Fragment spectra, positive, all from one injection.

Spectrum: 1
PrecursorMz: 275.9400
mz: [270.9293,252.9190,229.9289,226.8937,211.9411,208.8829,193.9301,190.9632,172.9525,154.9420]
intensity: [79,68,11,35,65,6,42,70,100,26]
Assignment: Reads as inorganic or metal-containing ion. Confidence 0.80. Retention 5359 s.

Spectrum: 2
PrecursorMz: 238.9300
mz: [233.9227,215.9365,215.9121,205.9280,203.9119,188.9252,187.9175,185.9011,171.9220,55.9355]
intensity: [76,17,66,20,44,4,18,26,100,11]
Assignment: Reads as inorganic or metal-containing ion. Confidence 0.80. Retention 5359 s.

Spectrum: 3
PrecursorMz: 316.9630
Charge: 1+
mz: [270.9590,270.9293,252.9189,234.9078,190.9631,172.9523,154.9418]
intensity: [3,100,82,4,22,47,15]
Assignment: Reads as inorganic or metal-containing ion. Confidence 0.80. Retention 5359 s.

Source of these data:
Source: Streptomyces coelicolor
Instrument: Diones UltiMate 3000
Preparation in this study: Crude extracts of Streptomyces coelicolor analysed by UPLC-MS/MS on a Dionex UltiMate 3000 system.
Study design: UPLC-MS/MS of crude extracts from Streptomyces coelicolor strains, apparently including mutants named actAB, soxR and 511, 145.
Study: Streptomyces data August 2019
Keywords: Streptomyces
